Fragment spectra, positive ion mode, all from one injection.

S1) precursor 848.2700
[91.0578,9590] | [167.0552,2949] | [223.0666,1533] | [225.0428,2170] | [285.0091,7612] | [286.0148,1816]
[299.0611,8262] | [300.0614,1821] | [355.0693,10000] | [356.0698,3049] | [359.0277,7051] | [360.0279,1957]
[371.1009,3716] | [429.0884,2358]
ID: Reads as siloxane background ion. Observed at 415 s.

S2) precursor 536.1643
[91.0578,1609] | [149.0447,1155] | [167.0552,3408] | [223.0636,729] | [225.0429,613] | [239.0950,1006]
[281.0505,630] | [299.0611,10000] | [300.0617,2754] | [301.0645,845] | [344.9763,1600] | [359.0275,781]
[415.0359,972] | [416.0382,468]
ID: Reads as siloxane background ion. Observed at 417 s.

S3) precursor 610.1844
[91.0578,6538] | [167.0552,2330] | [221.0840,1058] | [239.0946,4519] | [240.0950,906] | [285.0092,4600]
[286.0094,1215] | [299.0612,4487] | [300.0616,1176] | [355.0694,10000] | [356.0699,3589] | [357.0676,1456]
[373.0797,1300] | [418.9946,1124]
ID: Reads as siloxane background ion. Observed at 419 s.

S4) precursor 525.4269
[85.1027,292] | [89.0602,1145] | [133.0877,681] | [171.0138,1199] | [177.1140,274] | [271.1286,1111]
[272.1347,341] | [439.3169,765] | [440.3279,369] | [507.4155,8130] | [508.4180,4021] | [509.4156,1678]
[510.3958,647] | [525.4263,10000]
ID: Losses from the precursor: H2O to 507.4155. Fragments with one fitting formula: 89.0602 C4H9O2+. No confident formula. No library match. Observed at 421 s.

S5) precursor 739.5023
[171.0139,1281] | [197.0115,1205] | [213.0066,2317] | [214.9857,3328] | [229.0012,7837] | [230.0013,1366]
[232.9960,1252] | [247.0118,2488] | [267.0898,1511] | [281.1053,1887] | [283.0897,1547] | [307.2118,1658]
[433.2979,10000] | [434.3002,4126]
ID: Tentative formulas, best first: C40H72N2O8P+ (97% of fragment height). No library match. Observed at 422 s.

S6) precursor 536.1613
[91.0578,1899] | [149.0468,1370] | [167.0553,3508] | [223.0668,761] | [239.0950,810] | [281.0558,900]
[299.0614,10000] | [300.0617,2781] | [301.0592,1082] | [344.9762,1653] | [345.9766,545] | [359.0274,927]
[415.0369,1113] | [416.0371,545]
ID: Reads as siloxane background ion. Observed at 423 s.

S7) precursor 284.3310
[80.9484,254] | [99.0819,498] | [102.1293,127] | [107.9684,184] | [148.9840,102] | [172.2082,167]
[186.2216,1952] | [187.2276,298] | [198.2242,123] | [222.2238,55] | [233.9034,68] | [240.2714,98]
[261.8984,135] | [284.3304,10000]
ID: Ion formula probably C19H42N+. The call may need more than this one scan. Observed at 423 s.

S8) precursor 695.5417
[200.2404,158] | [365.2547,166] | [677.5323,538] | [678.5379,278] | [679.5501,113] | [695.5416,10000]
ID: Losses from the precursor: H2O to 677.5323. Tentative formulas, best first: C39H76NaO8+ (83% of fragment height). If right, neutral C39H76O8, [M+Na]+. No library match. Observed at 424 s.

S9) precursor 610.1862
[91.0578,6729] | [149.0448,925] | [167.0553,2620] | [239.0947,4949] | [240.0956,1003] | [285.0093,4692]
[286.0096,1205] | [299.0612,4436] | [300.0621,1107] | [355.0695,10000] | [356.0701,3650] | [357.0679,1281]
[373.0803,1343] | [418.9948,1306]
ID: Reads as siloxane background ion. Observed at 424 s.

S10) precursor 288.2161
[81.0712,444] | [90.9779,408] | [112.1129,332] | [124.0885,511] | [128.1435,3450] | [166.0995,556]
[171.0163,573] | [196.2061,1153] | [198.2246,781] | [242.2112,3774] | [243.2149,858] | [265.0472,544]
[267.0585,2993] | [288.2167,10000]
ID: Losses from the precursor: CH2O2 to 242.2112. Ion formula probably C15H30NO4+. Observed at 425 s.

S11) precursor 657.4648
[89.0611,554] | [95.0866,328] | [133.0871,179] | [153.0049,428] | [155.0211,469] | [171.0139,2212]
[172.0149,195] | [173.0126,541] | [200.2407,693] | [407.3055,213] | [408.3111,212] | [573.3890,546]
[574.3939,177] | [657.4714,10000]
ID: No confident formula. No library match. Observed at 426 s.

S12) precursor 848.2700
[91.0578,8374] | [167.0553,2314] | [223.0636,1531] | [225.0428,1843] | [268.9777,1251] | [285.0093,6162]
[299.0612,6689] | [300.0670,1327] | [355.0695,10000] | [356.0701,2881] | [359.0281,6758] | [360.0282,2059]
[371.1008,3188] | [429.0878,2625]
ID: Reads as siloxane background ion. Observed at 426 s.

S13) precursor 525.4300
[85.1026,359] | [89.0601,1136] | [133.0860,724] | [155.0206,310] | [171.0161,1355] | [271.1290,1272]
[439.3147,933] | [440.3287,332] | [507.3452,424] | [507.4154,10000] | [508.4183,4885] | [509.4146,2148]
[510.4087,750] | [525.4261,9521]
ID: Fragments with one fitting formula: 89.0601 C4H9O2+. No confident formula. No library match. Observed at 427 s.

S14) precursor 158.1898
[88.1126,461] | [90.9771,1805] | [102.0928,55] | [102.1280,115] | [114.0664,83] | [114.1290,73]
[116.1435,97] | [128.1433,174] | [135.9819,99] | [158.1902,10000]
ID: Ion formula probably C10H24N+. The call may need more than this one scan. Observed at 428 s.

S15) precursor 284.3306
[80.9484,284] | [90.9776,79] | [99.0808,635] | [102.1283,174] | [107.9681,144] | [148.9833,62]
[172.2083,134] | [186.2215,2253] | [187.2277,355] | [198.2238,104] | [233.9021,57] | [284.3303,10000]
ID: Ion formula probably C19H42N+. The call may need more than this one scan. Observed at 429 s.

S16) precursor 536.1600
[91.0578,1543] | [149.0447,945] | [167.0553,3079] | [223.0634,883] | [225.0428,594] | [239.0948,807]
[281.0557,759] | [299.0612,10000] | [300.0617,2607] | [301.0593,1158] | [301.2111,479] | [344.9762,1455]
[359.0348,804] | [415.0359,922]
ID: Reads as siloxane background ion. Observed at 430 s.

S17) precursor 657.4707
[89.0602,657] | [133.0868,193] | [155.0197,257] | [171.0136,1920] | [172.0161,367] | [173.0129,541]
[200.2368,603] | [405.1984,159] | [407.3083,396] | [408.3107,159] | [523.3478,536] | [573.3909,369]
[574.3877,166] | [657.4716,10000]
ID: Fragments with one fitting formula: 89.0602 C4H9O2+. Commonly read as 89.0602 (polyethylene glycol unit), though other structures fit. No confident formula. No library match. Observed at 432 s.

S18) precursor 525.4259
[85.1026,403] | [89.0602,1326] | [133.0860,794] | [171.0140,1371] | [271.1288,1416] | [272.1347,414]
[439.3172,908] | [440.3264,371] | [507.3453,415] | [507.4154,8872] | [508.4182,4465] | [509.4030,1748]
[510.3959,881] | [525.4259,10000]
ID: Losses from the precursor: H2O to 507.4154. Fragments with one fitting formula: 89.0602 C4H9O2+. No confident formula. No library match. Observed at 433 s.

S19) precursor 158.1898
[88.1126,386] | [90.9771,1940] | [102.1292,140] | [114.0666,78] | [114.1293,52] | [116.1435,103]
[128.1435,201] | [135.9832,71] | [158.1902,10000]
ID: Ion formula probably C10H24N+. The call may need more than this one scan. Observed at 433 s.

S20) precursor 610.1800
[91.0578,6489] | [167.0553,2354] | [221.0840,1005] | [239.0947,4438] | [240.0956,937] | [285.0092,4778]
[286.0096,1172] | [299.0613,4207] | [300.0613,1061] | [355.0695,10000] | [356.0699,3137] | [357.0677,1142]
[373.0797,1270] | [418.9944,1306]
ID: Reads as siloxane background ion. Observed at 435 s.

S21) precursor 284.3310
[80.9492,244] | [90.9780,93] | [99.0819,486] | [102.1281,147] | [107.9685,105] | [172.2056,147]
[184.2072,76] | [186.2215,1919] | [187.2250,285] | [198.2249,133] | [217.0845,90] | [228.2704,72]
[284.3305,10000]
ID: Ion formula probably C19H42N+. The call may need more than this one scan. Observed at 435 s.

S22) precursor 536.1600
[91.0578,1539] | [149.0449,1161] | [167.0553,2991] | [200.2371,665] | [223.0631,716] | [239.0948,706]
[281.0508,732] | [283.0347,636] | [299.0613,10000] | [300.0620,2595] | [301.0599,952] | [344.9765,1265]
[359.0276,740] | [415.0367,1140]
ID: Reads as siloxane background ion. Observed at 436 s.

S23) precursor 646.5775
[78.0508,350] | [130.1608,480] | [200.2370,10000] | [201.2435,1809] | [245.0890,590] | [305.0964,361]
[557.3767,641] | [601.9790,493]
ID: Tentative formulas, best first: C41H76NO4+ (43% of fragment height). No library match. Observed at 437 s.

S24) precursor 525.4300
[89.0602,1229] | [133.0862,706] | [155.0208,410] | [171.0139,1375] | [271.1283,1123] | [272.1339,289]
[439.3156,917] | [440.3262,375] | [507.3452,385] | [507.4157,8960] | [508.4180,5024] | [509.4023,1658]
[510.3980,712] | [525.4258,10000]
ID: Fragments with one fitting formula: 89.0602 C4H9O2+. No confident formula. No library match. Observed at 439 s.

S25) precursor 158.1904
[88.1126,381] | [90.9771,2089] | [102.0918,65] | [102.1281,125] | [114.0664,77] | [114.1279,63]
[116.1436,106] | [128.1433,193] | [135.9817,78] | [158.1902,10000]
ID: Ion formula probably C10H24N+. The call may need more than this one scan. Observed at 439 s.

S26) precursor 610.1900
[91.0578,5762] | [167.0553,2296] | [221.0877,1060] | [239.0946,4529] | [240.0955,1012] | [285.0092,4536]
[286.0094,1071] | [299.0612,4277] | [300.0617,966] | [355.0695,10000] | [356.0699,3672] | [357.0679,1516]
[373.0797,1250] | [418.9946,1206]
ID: Reads as siloxane background ion. Observed at 440 s.

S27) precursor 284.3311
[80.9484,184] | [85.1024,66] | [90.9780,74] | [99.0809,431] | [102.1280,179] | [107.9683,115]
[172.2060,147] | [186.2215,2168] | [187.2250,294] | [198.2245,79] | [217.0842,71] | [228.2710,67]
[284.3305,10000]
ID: Ion formula probably C19H42N+. The call may need more than this one scan. Observed at 440 s.

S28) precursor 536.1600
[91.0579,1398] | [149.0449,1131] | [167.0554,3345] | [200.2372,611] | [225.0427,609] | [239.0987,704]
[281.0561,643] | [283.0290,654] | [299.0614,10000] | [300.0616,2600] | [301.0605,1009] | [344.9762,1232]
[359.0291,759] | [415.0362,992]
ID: Reads as siloxane background ion. Observed at 441 s.

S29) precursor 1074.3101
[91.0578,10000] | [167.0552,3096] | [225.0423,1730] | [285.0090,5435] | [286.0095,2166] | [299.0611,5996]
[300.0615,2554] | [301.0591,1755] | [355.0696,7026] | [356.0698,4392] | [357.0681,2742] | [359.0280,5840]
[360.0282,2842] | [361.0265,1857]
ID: Reads as siloxane background ion. Observed at 442 s.

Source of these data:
Study organism: Homo sapiens
Instrument: Q Exactive
Preparation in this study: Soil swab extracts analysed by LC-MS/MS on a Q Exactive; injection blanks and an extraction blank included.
Material: soil beneath corpse left hip
Health: pre rupture
Time: 0 days since placement
Treatment: corpse decomposition
Setting: pine forest
Title: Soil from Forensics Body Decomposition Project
